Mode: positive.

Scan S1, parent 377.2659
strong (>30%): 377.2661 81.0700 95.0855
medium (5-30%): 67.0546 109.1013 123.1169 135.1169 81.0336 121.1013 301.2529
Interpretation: A weak lead: MG 18:2, C21H38O4, [M+Na]+. (p = 0.61). Observed at 5.5 min.
Annotated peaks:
377.2661: C21H38NaO4+ (precursor)
301.2529: C21H33O+ (loss of H5NaO3)
135.1169: C10H15+
123.1169: C9H15+
121.1013: C9H13+
109.1013: C8H13+
95.0855: C7H11+
81.0700: C6H9+
81.0336: C5H5O+
67.0546: C5H7+

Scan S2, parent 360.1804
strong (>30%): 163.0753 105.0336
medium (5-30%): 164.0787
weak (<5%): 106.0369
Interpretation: Tentatively Di(propylene glycol) dibenzoate, CC(COCC(C)OC(=O)c1ccccc1)OC(=O)c1ccccc1 (C20H22O5, [M+NH4]+). Likely class: Benzene and substituted derivatives. (p = 0.63). Observed at 5.5 min.
Ranked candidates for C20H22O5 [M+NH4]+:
Di(propylene glycol) dibenzoate, CC(COCC(C)OC(=O)c1ccccc1)OC(=O)c1ccccc1, p=0.63
2-(2-benzoyloxypropoxy)propyl benzoate, CC(COC(=O)c1ccccc1)OCC(C)OC(=O)c1ccccc1, p=0.14
2-(1-benzoyloxypropan-2-yloxy)propyl benzoate, CC(COC(=O)c1ccccc1)OC(C)COC(=O)c1ccccc1, p=0.06
3-(3-benzoyloxypropoxy)propyl benzoate, O=C(OCCCOCCCOC(=O)c1ccccc1)c1ccccc1, p=0.04
none of these, p=0.13
Annotated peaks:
163.0753: C10H11O2+ (loss of C10H15NO3)
105.0336: C7H5O+

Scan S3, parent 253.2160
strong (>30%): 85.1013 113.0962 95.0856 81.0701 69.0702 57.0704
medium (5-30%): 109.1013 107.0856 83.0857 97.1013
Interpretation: Tentatively 10-keto palmitic acid, CCCCCCC(=O)CCCCCCCCC(=O)O (C16H30O3, [M+H-H2O]+). Likely class: Fatty Acyls. (p = 0.58). Observed at 5.5 min.
Ranked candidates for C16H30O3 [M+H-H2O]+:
10-keto palmitic acid, CCCCCCC(=O)CCCCCCCCC(=O)O, p=0.58
none of these, p=0.42
Annotated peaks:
113.0962: C7H13O+ (loss of C9H16O)
109.1013: C8H13+ (loss of C8H16O2)
107.0856: C8H11+ (loss of C8H18O2)
97.1013: C7H13+ (loss of C9H16O2)
95.0856: C7H11+ (loss of C9H18O2)
85.1013: C6H13+ (loss of C10H16O2)
83.0857: C6H11+ (loss of C10H18O2)
81.0701: C6H9+ (loss of C10H20O2)
69.0702: C5H9+ (loss of C11H20O2)
57.0704: C4H9+ (loss of C12H20O2)

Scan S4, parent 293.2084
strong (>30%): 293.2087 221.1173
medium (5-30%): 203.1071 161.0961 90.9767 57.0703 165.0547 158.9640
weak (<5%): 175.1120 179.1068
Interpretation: By mass alone: 57.0703 C4H9+. No formula scored well. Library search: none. Observed at 5.5 min.

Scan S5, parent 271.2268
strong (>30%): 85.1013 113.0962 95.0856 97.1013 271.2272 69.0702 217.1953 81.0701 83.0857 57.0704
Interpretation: C16H31O3+; most likely C16H30O3 as [M+H]+. No structure assigned. (p = 0.88). Observed at 5.6 min.
Annotated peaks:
271.2272: C16H31O3+ (precursor)
217.1953: C16H25+ (loss of 3 H2O)
113.0962: C7H13O+ (loss of C9H18O2)
97.1013: C7H13+ (loss of C9H18O3)
95.0856: C7H11+ (loss of C9H20O3)
85.1013: C6H13+ (loss of C10H18O3)
83.0857: C6H11+ (loss of C10H20O3)
81.0701: C6H9+ (loss of C10H22O3)
69.0702: C5H9+
57.0704: C4H9+

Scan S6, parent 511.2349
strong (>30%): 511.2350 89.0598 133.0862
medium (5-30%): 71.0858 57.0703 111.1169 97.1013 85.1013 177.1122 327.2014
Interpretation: By mass alone: 133.0862 C6H13O3+, 111.1169 C8H15+, 97.1013 C7H13+, 89.0598 C4H9O2+, 85.1013 C6H13+, 71.0858 C5H11+, 57.0703 C4H9+. No formula scored well. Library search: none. Observed at 5.6 min.

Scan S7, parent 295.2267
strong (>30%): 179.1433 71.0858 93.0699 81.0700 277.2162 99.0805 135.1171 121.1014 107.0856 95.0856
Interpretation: C18H31O3+; most likely C18H30O3 as [M+H]+. No structure assigned. Likely class: Fatty Acyls. (p = 0.95). Observed at 5.6 min.
Annotated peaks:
277.2162: C18H29O2+ (loss of H2O)
179.1433: C12H19O+ (loss of C6H12O2)
135.1171: C10H15+ (loss of C8H16O3)
121.1014: C9H13+ (loss of C9H18O3)
107.0856: C8H11+ (loss of C10H20O3)
99.0805: C6H11O+ (loss of C12H20O2)
95.0856: C7H11+
93.0699: C7H9+
81.0700: C6H9+
71.0858: C5H11+

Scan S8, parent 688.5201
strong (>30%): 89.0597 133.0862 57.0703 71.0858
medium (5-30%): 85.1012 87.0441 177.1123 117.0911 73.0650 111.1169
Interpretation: [M+NH4]+ of C34H70O12; a weak lead is CCCCCCCCCCCCOCCOCCOCCOCCOCCOCCOCCOCCOCCOCCOCCO or something close to it. Likely class: Organooxygen compounds. (p = 0.57). Observed at 5.6 min.
Ranked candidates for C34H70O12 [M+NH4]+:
CCCCCCCCCCCCOCCOCCOCCOCCOCCOCCOCCOCCOCCOCCOCCO, p=0.57
none of these, p=0.43
Annotated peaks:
177.1123: C8H17O4+
133.0862: C6H13O3+
117.0911: C6H13O2+
111.1169: C8H15+
89.0597: C4H9O2+
87.0441: C4H7O2+
85.1012: C6H13+
73.0650: C4H9O+
71.0858: C5H11+
57.0703: C4H9+

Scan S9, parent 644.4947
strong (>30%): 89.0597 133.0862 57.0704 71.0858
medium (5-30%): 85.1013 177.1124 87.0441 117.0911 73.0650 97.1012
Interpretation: [M+NH4]+ of C32H66O11; a weak lead is CCCCCCCCCCCCOCCOCCOCCOCCOCCOCCOCCOCCOCCOCCO or something close to it. Likely class: Organooxygen compounds. (p = 0.54). Observed at 5.6 min.
Ranked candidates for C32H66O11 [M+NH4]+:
CCCCCCCCCCCCOCCOCCOCCOCCOCCOCCOCCOCCOCCOCCO, p=0.54
none of these, p=0.46
Annotated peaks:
177.1124: C8H17O4+
133.0862: C6H13O3+
117.0911: C6H13O2+
97.1012: C7H13+
89.0597: C4H9O2+
87.0441: C4H7O2+
85.1013: C6H13+
73.0650: C4H9O+
71.0858: C5H11+
57.0704: C4H9+

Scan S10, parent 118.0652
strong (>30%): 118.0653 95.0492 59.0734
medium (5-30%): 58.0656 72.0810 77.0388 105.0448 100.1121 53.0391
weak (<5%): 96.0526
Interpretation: The ion is C8H8N+. Observed at 5.6 min.

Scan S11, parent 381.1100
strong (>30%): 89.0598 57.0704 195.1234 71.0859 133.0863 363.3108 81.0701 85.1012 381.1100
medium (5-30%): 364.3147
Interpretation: By mass alone: 133.0863 C6H13O3+, 89.0598 C4H9O2+, 85.1012 C6H13+, 81.0701 C6H9+, 71.0859 C5H11+, 57.0704 C4H9+. Candidate ion formulas, none certain: C19H22ClO6+ 0.17. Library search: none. Observed at 5.6 min.

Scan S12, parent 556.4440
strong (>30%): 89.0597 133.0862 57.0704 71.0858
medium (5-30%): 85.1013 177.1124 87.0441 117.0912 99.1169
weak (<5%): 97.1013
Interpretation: [M+NH4]+ of C28H58O9; probably Octaethylene glycol monododecyl ether, CCCCCCCCCCCCOCCOCCOCCOCCOCCOCCOCCOCCO or a near isomer. Likely class: Organooxygen compounds. (p = 0.74). Observed at 5.6 min.
Ranked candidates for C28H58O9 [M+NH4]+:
Octaethylene glycol monododecyl ether, CCCCCCCCCCCCOCCOCCOCCOCCOCCOCCOCCOCCO, p=0.74
none of these, p=0.26
Annotated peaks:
177.1124: C8H17O4+
133.0862: C6H13O3+
117.0912: C6H13O2+
99.1169: C7H15+
97.1013: C7H13+
89.0597: C4H9O2+
87.0441: C4H7O2+
85.1013: C6H13+
71.0858: C5H11+
57.0704: C4H9+

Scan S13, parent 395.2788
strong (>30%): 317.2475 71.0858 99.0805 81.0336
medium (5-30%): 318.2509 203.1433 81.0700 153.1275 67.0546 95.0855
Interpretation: Candidate ion formulas, none certain: C23H39O5+ 0.87. Assuming C23H39O5+: fragments: 317.2475 C21H33O2+, 203.1433 C14H19O+, 153.1275 C10H17O+, 99.0805 C6H11O+, 95.0855 C7H11+, 81.0700 C6H9+, 81.0336 C5H5O+, 71.0858 C5H11+, 67.0546 C5H7+. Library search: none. Observed at 5.6 min.

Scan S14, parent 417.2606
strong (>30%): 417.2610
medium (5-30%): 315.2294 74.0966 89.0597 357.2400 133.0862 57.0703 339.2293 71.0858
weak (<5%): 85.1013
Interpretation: Losses from the precursor: C2H4O2 to 357.2400. By mass alone: 133.0862 C6H13O3+, 89.0597 C4H9O2+, 85.1013 C6H13+, 74.0966 C4H12N+, 71.0858 C5H11+, 57.0703 C4H9+. No formula scored well. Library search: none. Observed at 5.7 min.

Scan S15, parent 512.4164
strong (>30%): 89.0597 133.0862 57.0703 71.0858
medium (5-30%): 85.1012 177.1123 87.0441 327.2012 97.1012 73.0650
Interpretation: [M+NH4]+ of C26H54O8; a weak lead is Dodecylheptaglycol, CCCCCCCCCCCCOCCOCCOCCOCCOCCOCCOCCO or something close to it. Likely class: Organooxygen compounds. (p = 0.54). Observed at 5.7 min.
Ranked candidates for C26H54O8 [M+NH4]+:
Dodecylheptaglycol, CCCCCCCCCCCCOCCOCCOCCOCCOCCOCCOCCO, p=0.54
none of these, p=0.46
Annotated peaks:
327.2012: C14H31O8+ (loss of C12H27N)
177.1123: C8H17O4+
133.0862: C6H13O3+
97.1012: C7H13+
89.0597: C4H9O2+
87.0441: C4H7O2+
85.1012: C6H13+
73.0650: C4H9O+
71.0858: C5H11+
57.0703: C4H9+

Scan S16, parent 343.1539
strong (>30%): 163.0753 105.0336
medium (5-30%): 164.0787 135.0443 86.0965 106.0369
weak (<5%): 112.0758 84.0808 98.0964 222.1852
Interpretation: Tentatively Di(propylene glycol) dibenzoate, CC(COCC(C)OC(=O)c1ccccc1)OC(=O)c1ccccc1 (C20H22O5, [M+H]+). Likely class: Benzene and substituted derivatives. (p = 0.60). Observed at 5.7 min.
Ranked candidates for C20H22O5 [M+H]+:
Di(propylene glycol) dibenzoate, CC(COCC(C)OC(=O)c1ccccc1)OC(=O)c1ccccc1, p=0.60
2-(2-benzoyloxypropoxy)propyl benzoate, CC(COC(=O)c1ccccc1)OCC(C)OC(=O)c1ccccc1, p=0.11
3-(3-benzoyloxypropoxy)propyl benzoate, O=C(OCCCOCCCOC(=O)c1ccccc1)c1ccccc1, p=0.10
2-(1-benzoyloxypropan-2-yloxy)propyl benzoate, CC(COC(=O)c1ccccc1)OC(C)COC(=O)c1ccccc1, p=0.09
none of these, p=0.10
Annotated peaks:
163.0753: C10H11O2+ (loss of C10H12O3)
135.0443: C8H7O2+
105.0336: C7H5O+

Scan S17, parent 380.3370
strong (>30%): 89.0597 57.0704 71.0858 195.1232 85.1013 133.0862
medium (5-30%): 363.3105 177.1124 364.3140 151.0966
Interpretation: [M+NH4]+ of C20H42O5; probably 3,6,9,12-Tetraoxatetracosan-1-ol, CCCCCCCCCCCCOCCOCCOCCOCCO or a near isomer. Likely class: Organooxygen compounds. (p = 0.79). Observed at 5.7 min.
Ranked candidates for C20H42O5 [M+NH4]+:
3,6,9,12-Tetraoxatetracosan-1-ol, CCCCCCCCCCCCOCCOCCOCCOCCO, p=0.79
2-[2-[2-[2-(5-methylundecoxy)ethoxy]ethoxy]ethoxy]ethanol, CCCCCCC(C)CCCCOCCOCCOCCOCCO, p=0.05
none of these, p=0.16
Annotated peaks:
363.3105: C20H43O5+ (loss of NH3)
195.1232: C8H19O5+ (loss of C12H27N)
151.0966: C6H15O4+
85.1013: C6H13+
71.0858: C5H11+
57.0704: C4H9+

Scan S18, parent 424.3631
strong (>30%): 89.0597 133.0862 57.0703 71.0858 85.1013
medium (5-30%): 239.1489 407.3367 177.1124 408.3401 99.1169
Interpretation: [M+NH4]+ of C22H46O6; a weak lead is Laureth-5, CCCCCCCCCCCCOCCOCCOCCOCCOCCO or something close to it. Likely class: Organooxygen compounds. (p = 0.69). Observed at 5.7 min.
Ranked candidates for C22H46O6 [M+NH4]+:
Laureth-5, CCCCCCCCCCCCOCCOCCOCCOCCOCCO, p=0.69
CCCCCC(C)CCCCCOCCOCCOCCOCCOCCO, p=0.07
CCCCCCCCC(C)CCOCCOCCOCCOCCOCCO, p=0.06
CCCCCCC(C)CCCCOCCOCCOCCOCCOCCO, p=0.03
none of these, p=0.15
Annotated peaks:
407.3367: C22H47O6+ (loss of NH3)
239.1489: C10H23O6+ (loss of C12H27N)
99.1169: C7H15+
85.1013: C6H13+
71.0858: C5H11+
57.0703: C4H9+

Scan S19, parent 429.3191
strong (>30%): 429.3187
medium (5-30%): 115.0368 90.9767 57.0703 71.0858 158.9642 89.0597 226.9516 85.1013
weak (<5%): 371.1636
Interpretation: C22H46NaO6+; most likely C22H46O6 as [M+Na]+. No structure assigned. (p = 0.86). Observed at 5.7 min.
Annotated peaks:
429.3187: C22H46NaO6+ (precursor)
115.0368: C3H8NaO3+
85.1013: C6H13+
71.0858: C5H11+
57.0703: C4H9+

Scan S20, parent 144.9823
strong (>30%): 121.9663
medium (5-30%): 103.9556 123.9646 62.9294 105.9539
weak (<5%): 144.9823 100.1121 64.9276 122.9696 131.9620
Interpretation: Likely inorganic or metal-containing ion. (p = 0.80). Observed at 5.8 min.

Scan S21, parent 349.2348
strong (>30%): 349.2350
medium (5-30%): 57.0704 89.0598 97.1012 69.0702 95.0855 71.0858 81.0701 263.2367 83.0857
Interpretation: Ion formula probably C19H34NaO4+. This ion alone may not settle the call. (p = 0.77). Observed at 5.8 min.
Annotated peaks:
349.2350: C19H34NaO4+ (precursor)
263.2367: C18H31O+ (loss of CH3NaO3)
97.1012: C7H13+
95.0855: C7H11+
83.0857: C6H11+
81.0701: C6H9+
71.0858: C5H11+
69.0702: C5H9+
57.0704: C4H9+

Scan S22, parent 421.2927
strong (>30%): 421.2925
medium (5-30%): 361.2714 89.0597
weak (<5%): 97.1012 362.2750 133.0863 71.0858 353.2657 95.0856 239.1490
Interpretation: Ion formula probably C23H42NaO5+. (p = 0.57). Observed at 5.8 min.
Annotated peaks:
421.2925: C23H42NaO5+ (precursor)
361.2714: C21H38NaO3+ (loss of C2H4O2)
353.2657: C19H38NaO4+ (loss of C4H4O)
97.1012: C7H13+
95.0856: C7H11+
71.0858: C5H11+

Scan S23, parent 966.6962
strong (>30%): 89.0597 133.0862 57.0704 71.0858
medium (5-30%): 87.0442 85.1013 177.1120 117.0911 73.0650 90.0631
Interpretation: [M+NH4]+ of C47H96O18; a weak lead is CCCCCCCCCCCCCOCCOCCOCCOCCOCCOCCOCCOCCOCCOCCOCCOCCOCCOCCOCCOCCOCCO or something close to it. (p = 0.51). Observed at 5.8 min.
Ranked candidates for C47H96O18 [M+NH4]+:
CCCCCCCCCCCCCOCCOCCOCCOCCOCCOCCOCCOCCOCCOCCOCCOCCOCCOCCOCCOCCOCCO, p=0.28
CC(C)CCCCCCCCCCOCCOCCOCCOCCOCCOCCOCCOCCOCCOCCOCCOCCOCCOCCOCCOCCOCCO, p=0.15
none of these, p=0.57
Annotated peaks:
177.1120: C8H17O4+
133.0862: C6H13O3+
117.0911: C6H13O2+
89.0597: C4H9O2+
87.0442: C4H7O2+
85.1013: C6H13+
73.0650: C4H9O+
71.0858: C5H11+
57.0704: C4H9+

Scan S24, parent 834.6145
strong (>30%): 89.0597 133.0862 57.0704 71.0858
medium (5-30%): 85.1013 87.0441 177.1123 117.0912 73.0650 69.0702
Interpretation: C41H88NO15+; most likely C41H84O15 as [M+NH4]+. No structure assigned. Likely class: Organooxygen compounds. (p = 0.83). Observed at 5.8 min.
Ranked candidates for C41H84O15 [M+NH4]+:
CCCCCCCCCCCCCOCCOCCOCCOCCOCCOCCOCCOCCOCCOCCOCCOCCOCCOCCO, p=0.28
CC(C)CCCCCCCCCCOCCOCCOCCOCCOCCOCCOCCOCCOCCOCCOCCOCCOCCOCCO, p=0.06
none of these, p=0.66
Annotated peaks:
177.1123: C8H17O4+
133.0862: C6H13O3+
117.0912: C6H13O2+
89.0597: C4H9O2+
87.0441: C4H7O2+
85.1013: C6H13+
73.0650: C4H9O+
71.0858: C5H11+
69.0702: C5H9+
57.0704: C4H9+

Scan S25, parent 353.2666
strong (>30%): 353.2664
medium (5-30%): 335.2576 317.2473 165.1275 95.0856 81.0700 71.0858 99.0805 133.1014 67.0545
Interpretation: C19H38NaO4+; most likely C19H38O4 as [M+Na]+. No structure assigned. Likely class: Fatty Acyls. This ion alone may not settle the call. (p = 0.89). Observed at 5.8 min.
Annotated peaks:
353.2664: C19H38NaO4+ (precursor)
165.1275: C11H17O+ (loss of C8H21NaO3)
133.1014: C10H13+
99.0805: C6H11O+
95.0856: C7H11+
81.0700: C6H9+
71.0858: C5H11+
67.0545: C5H7+

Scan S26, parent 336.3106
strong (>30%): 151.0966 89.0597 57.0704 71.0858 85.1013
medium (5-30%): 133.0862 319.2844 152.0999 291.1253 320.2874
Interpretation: [M+NH4]+ of C18H38O4; probably Triethylene Glycol Monododecyl Ether, CCCCCCCCCCCCOCCOCCOCCO or a near isomer. Likely class: Organooxygen compounds. (p = 0.78). Observed at 5.8 min.
Ranked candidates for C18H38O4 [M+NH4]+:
Triethylene Glycol Monododecyl Ether, CCCCCCCCCCCCOCCOCCOCCO, p=0.78
2-[2-[2-(10-methylundecoxy)ethoxy]ethoxy]ethanol, CC(C)CCCCCCCCCOCCOCCOCCO, p=0.03
none of these, p=0.19
Annotated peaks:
319.2844: C18H39O4+ (loss of NH3)
151.0966: C6H15O4+ (loss of C12H27N)
85.1013: C6H13+
71.0858: C5H11+
57.0704: C4H9+

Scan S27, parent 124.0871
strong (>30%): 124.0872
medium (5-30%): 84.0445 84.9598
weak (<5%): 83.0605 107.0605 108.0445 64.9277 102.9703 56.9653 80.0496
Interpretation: Ion formula probably C6H10N3+. Observed at 5.8 min.

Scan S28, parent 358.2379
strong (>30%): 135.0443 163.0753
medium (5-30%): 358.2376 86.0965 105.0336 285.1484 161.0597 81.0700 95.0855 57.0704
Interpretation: [M+H]+ of C22H31NO3; a weak lead is CC(C)CNC(=O)C=CCCCCCCC=Cc1ccc2c(c1)OCO2 or something close to it. Likely class: Benzodioxoles. (p = 0.51). Observed at 5.8 min.
Ranked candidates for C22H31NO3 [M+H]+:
CC(C)CNC(=O)C=CCCCCCCC=Cc1ccc2c(c1)OCO2, p=0.16
none of these, p=0.84
Annotated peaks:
358.2376: C22H32NO3+ (precursor)
285.1484: C18H21O3+ (loss of C4H11N)
163.0753: C10H11O2+ (loss of C12H21NO)
161.0597: C10H9O2+ (loss of C12H23NO)
135.0443: C8H7O2+
105.0336: C7H5O+
95.0855: C7H11+
86.0965: C5H12N+
81.0700: C6H9+
57.0704: C4H9+

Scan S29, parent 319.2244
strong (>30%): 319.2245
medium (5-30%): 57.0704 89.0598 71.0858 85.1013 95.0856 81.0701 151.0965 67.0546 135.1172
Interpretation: C18H32NaO3+; most likely C18H32O3 as [M+Na]+. No structure assigned. (p = 0.81). Observed at 5.8 min.
Annotated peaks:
319.2245: C18H32NaO3+ (precursor)
135.1172: C10H15+ (loss of C8H17NaO3)
95.0856: C7H11+
85.1013: C6H13+
81.0701: C6H9+
71.0858: C5H11+
67.0546: C5H7+
57.0704: C4H9+

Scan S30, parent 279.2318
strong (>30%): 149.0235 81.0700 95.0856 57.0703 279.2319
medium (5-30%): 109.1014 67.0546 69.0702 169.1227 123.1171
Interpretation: The ion is C18H31O2+. Likely class: Fatty Acyls. (p = 1.00). Observed at 5.9 min.
Annotated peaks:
279.2319: C18H31O2+ (precursor)
169.1227: C10H17O2+ (loss of C8H14)
123.1171: C9H15+ (loss of C9H16O2)
109.1014: C8H13+ (loss of C10H18O2)
95.0856: C7H11+ (loss of C11H20O2)
81.0700: C6H9+ (loss of C12H22O2)
69.0702: C5H9+
67.0546: C5H7+
57.0703: C4H9+

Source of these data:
Sample origin: Homo sapiens
Instrument: Q Exactive
Study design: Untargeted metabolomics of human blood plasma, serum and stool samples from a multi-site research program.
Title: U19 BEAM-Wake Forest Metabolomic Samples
